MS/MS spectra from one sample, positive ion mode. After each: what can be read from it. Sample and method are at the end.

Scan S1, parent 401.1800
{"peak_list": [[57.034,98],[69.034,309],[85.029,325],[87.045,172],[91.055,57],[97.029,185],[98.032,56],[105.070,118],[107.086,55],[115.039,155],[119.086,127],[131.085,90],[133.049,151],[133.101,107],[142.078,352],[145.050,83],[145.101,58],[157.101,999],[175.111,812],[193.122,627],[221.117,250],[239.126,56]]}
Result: C19H29O9+; most likely C19H28O9 as [M+H]+. No structure assigned. Estimated probability 0.84. CE 27.5.
Assigned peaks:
  57.034 C3H5O+
  69.034 C4H5O+
  85.029 C4H5O2+
  87.045 C4H7O2+
  91.055 C7H7+
  97.029 C5H5O2+
  105.070 C8H9+
  107.086 C8H11+
  115.039 C5H7O3+
  119.086 C9H11+
  131.085 C10H11+
  133.049 C5H9O4+
  133.101 C10H13+
  142.078 C11H10+•
  145.050 C6H9O4+
  145.101 C11H13+
  157.101 C12H13+
  175.111 C12H15O+
  193.122 C12H17O2+
  221.117 C13H17O3+

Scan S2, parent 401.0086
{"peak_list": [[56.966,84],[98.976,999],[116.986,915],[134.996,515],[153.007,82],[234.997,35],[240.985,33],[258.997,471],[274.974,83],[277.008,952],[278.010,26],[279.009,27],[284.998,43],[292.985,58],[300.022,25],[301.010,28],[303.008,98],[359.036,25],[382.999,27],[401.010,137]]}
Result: Likely calcium adduct ion: CaC13H15NO9S+. Estimated probability 0.72. CE 27.5.

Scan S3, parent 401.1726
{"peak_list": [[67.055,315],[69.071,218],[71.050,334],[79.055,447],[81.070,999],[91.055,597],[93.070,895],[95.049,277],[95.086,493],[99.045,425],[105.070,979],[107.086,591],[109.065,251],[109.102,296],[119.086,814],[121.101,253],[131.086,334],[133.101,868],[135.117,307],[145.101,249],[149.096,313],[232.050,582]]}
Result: C21H30KO5+; most likely C21H30O5 as [M+K]+. No structure assigned. Estimated probability 0.76. CE 27.5.
Assigned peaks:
  67.055 C5H7+
  69.071 C5H9+
  71.050 C4H7O+
  79.055 C6H7+
  81.070 C6H9+
  91.055 C7H7+
  93.070 C7H9+
  95.049 C6H7O+
  95.086 C7H11+
  99.045 C5H7O2+
  105.070 C8H9+
  107.086 C8H11+
  109.065 C7H9O+
  109.102 C8H13+
  119.086 C9H11+
  121.101 C9H13+
  131.086 C10H11+
  133.101 C10H13+
  135.117 C10H15+
  145.101 C11H13+
  149.096 C10H13O+
  232.050 C11H13KO3+•

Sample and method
Species named by the depositors: Illicium henryi
MS platform: Q Exactive
Title: Reference metabolome of Illicium henryi, several tissues, redundant spectra removed
